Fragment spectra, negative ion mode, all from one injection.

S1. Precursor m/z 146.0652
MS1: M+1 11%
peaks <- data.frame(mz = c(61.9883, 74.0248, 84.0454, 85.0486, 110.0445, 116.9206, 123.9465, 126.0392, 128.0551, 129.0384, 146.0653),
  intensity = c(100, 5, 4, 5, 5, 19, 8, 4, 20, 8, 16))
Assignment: Composition C5H9N2O3-; not identified further. Likely class: Carboxylic acids and derivatives. The selected precursor is its M+1 isotope peak. Elutes at 8.5 min. Collision energy 57.

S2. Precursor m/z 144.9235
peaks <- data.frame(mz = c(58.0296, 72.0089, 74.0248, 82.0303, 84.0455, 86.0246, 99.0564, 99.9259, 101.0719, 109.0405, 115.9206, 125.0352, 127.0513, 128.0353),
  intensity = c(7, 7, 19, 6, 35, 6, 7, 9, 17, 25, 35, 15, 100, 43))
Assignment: Reads as metal adduct ion. This scan alone may not settle the call. The spectrum may be mixed. Elutes at 8.5 min. Collision energy 57.

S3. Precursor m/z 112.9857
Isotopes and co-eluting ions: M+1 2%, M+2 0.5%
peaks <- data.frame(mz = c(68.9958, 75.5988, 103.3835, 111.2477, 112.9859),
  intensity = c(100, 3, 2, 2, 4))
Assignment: Tentatively Trifluoroacetic acid, O=C(O)C(F)(F)F (C2HF3O2, [M-H]-). Likely class: Carboxylic acids and derivatives. This scan alone may not settle the call. Elutes at 8.6 min. Collision energy 57.
Peak assignments: m/z 68.9958 CF3- (loss of CO2); m/z 112.9859 C2F3O2- (precursor)
Ranked candidates for C2HF3O2 [M-H]-: 55% Trifluoroacetic acid, O=C(O)C(F)(F)F; 5% 2,2-difluoro-2-hydroxyacetyl fluoride, O=C(F)C(O)(F)F; 4% difluoromethyl carbonofluoridate, O=C(F)OC(F)F; 36% other

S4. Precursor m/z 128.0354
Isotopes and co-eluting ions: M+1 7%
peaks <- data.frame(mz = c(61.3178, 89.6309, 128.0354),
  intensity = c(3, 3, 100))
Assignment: Composition C5H6NO3-; not identified further. Another ion of the same compound would help confirm this. Elutes at 8.6 min. Collision energy 57.

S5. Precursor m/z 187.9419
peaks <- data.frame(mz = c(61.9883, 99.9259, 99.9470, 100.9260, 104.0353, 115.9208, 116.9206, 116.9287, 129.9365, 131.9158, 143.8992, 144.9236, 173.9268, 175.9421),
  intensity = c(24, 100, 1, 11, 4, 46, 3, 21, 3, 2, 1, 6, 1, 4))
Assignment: Reads as inorganic or metal-containing ion. Elutes at 8.6 min. Collision energy 57.

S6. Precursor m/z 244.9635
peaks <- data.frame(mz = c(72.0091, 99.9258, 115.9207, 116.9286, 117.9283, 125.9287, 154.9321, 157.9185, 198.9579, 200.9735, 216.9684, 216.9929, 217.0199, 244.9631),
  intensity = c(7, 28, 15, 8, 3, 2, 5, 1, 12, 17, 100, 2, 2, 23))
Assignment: Reads as inorganic or metal-containing ion. Elutes at 8.6 min. Collision energy 57.

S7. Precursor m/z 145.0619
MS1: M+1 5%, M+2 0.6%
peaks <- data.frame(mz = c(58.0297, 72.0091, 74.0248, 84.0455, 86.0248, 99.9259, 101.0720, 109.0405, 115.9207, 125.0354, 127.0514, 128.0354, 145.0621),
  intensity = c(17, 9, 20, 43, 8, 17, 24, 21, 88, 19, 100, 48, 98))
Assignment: [M-H]- of C5H10N2O3, probably Glutamine, NC(=O)CCC(N)C(=O)O. Likely class: Carboxylic acids and derivatives. Elutes at 8.6 min. Collision energy 57.
Peak assignments: m/z 58.0297 C2H4NO- (loss of C3H5NO2); m/z 72.0091 C2H2NO2- (loss of C3H7NO); m/z 74.0248 C2H4NO2- glycinate; m/z 84.0455 C4H6NO- (loss of CH3NO2); m/z 86.0248 C3H4NO2- (loss of C2H5NO); m/z 101.0720 C4H9N2O- (loss of CO2); m/z 109.0405 C5H5N2O- (loss of 2 H2O); m/z 127.0514 C5H7N2O2- (loss of H2O); m/z 128.0354 C5H6NO3- (loss of NH3); m/z 145.0621 C5H9N2O3- (precursor)
Ranked candidates for C5H10N2O3 [M-H]-: 80% Glutamine, NC(=O)CCC(N)C(=O)O; 4% 4,4-diamino-5-oxopentanoic acid, NC(N)(C=O)CCC(=O)O; 4% 2,4-diamino-5-oxopentanoic acid, NC(C=O)CC(N)C(=O)O; 12% other

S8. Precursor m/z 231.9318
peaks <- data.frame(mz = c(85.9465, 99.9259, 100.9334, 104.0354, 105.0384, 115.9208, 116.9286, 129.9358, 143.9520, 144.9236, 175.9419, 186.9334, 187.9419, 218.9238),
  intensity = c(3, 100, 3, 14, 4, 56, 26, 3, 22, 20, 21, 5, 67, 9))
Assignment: Reads as inorganic or metal-containing ion. Elutes at 8.6 min. Collision energy 57.

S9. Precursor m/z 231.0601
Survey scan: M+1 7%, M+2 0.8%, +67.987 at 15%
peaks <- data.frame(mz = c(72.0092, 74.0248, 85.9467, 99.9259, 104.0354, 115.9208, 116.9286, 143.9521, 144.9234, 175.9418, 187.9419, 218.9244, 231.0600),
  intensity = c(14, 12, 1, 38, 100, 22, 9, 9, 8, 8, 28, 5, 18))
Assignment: Unassigned. Elutes at 8.6 min. Collision energy 57.

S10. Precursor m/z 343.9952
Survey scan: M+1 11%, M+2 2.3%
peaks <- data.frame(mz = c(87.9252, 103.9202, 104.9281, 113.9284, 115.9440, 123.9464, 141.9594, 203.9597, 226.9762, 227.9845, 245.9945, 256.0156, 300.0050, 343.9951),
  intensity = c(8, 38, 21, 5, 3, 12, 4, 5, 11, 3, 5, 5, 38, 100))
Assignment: Reads as inorganic or metal-containing ion. Elutes at 8.6 min. Collision energy 57.

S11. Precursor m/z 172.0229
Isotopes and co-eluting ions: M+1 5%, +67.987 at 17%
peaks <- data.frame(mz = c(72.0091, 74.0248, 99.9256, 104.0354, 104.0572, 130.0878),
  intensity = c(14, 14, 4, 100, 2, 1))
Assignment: [M-H+HCOONa]- of C3H7NO3, probably SERINE, NC(CO)C(=O)O. Likely class: Carboxylic acids and derivatives. Another ion of the same compound would help confirm this. Elutes at 8.6 min. Collision energy 57.
Peak assignments: m/z 72.0091 C2H2NO2-; m/z 74.0248 C2H4NO2- glycinate; m/z 104.0354 C3H6NO3- (loss of CHNaO2)

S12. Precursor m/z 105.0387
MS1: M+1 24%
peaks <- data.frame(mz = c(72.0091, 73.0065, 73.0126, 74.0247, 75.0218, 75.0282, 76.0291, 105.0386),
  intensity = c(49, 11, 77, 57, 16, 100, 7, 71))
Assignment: Composition C3H6NO3-; not identified further. The selected precursor is its M+1 isotope peak. Elutes at 8.6 min. Collision energy 57.

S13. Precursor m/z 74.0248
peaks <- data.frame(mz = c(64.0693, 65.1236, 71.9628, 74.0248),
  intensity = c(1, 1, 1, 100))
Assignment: Composition C2H4NO2-; not identified further. May be an in-source fragment. Elutes at 8.6 min. Collision energy 57.

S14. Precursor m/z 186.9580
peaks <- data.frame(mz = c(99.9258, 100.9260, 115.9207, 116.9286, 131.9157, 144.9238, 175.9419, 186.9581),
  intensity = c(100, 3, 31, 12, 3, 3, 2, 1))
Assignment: Reads as inorganic or metal-containing ion. Elutes at 8.6 min. Collision energy 57.

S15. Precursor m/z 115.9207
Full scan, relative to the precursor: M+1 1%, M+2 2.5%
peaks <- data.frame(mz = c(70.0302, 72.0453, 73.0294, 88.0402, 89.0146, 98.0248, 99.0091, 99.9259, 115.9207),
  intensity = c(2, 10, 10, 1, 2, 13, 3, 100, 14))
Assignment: No annotation. Elutes at 8.6 min. Collision energy 57.

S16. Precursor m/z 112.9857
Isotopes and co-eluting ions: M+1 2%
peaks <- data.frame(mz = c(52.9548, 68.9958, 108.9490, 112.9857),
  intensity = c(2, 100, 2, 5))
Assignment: [M-H]- of C2HF3O2, probably Trifluoroacetic acid, O=C(O)C(F)(F)F. Likely class: Carboxylic acids and derivatives. Elutes at 8.6 min. Collision energy 57.
Peak assignments: m/z 68.9958 CF3- (loss of CO2); m/z 112.9857 C2F3O2- (precursor)
Ranked candidates for C2HF3O2 [M-H]-: 76% Trifluoroacetic acid, O=C(O)C(F)(F)F; 24% other

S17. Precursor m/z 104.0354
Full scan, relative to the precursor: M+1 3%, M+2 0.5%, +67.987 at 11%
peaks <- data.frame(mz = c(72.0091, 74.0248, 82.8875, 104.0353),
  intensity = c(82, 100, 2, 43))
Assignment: Best ion formula, uncertain: C3H6NO3-. Elutes at 8.6 min. Collision energy 57.
Peak assignments: m/z 72.0091 C2H2NO2- (loss of CH4O); m/z 74.0248 C2H4NO2- (loss of CH2O); m/z 104.0353 C3H6NO3- (precursor)
Ranked candidates for C3H7NO3 [M-H]-: 16% SERINE, NC(CO)C(=O)O; 84% other

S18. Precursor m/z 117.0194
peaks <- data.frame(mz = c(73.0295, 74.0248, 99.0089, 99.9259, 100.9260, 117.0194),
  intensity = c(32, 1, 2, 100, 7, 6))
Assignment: [M-H]- of C4H6O4, probably Succinic acid, O=C(O)CCC(=O)O. The spectrum may be mixed. Elutes at 8.6 min. Collision energy 57.

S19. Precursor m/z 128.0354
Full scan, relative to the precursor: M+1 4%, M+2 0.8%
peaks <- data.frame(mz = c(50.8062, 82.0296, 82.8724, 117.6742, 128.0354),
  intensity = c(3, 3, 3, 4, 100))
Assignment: Composition C5H6NO3-; not identified further. This scan alone may not settle the call. Elutes at 8.6 min. Collision energy 57.

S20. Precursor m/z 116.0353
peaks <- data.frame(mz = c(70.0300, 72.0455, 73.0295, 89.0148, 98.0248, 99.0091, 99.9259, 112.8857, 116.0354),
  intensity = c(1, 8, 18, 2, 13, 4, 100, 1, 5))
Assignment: Composition C4H6NO3-; not identified further. Much of the strong signal is not assigned to this ion. The spectrum may be mixed. Elutes at 8.7 min. Collision energy 57.

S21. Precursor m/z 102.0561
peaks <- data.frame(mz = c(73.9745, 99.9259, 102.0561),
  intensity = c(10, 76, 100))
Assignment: Composition C4H8NO2-; not identified further. This scan alone may not settle the call. The spectrum may be mixed. Elutes at 8.7 min. Collision energy 57.

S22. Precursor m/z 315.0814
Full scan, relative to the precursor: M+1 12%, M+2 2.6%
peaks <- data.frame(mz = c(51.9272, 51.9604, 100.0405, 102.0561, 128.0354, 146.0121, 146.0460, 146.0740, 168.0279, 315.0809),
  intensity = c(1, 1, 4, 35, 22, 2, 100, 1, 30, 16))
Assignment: No annotation. Elutes at 8.7 min. Collision energy 57.

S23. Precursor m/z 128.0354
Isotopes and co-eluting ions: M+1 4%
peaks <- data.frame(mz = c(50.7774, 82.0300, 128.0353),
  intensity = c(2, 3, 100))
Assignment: Composition C5H6NO3-; not identified further. This scan alone may not settle the call. Elutes at 8.7 min. Collision energy 57.
Peak assignments: m/z 82.0300 C4H4NO- (loss of CH2O2); m/z 128.0353 C5H6NO3- (precursor)

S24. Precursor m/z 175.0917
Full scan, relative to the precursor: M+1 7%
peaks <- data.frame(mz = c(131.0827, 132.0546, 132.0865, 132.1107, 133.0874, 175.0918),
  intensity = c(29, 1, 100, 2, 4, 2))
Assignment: Best ion formula, uncertain: C6H12N3O3-. The selected precursor is its M+1 isotope peak. Elutes at 8.7 min. Collision energy 57.

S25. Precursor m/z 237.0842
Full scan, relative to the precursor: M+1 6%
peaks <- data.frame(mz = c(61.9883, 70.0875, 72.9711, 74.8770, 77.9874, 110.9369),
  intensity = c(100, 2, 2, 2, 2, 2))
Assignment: Ranked ion formulas (unconfirmed): C6H13N4O6- (60% of fragment height). Elutes at 8.8 min. Collision energy 57.

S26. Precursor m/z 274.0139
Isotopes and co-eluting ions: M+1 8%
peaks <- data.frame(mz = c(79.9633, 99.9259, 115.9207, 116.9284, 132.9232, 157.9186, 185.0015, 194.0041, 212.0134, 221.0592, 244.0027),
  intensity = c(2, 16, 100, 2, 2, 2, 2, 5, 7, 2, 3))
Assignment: Reads as inorganic or metal-containing ion. Elutes at 8.8 min. Collision energy 57.

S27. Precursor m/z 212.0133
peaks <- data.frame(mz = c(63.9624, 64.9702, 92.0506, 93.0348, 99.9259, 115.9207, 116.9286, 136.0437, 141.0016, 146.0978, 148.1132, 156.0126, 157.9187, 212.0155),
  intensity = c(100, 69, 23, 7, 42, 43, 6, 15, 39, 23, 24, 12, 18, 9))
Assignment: No confident match or formula. The spectrum may be mixed. Elutes at 8.8 min. Collision energy 57.

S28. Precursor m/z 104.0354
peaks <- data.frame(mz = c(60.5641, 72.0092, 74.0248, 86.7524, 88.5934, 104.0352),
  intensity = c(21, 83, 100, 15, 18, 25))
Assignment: [M-H]- of C3H7NO3, probably SERINE, NC(CO)C(=O)O. Likely class: Carboxylic acids and derivatives. Elutes at 8.8 min. Collision energy 57.
Peak assignments: m/z 72.0092 C2H2NO2- (loss of CH4O); m/z 74.0248 C2H4NO2- glycinate; m/z 104.0352 C3H6NO3- (precursor)
Ranked candidates for C3H7NO3 [M-H]-: 89% SERINE, NC(CO)C(=O)O; 11% other

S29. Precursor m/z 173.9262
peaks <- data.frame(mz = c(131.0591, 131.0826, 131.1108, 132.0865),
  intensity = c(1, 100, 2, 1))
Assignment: Reads as metal adduct ion. This scan alone may not settle the call. The spectrum may be mixed. Elutes at 8.8 min. Collision energy 57.

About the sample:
Source given for the study: Eggerthella lenta
Instrument: Thermo Q Exactive HF hybrid Orbitrap
Sample: time: 56; material: Bacterial culture supernatant; time point: TP4
Title: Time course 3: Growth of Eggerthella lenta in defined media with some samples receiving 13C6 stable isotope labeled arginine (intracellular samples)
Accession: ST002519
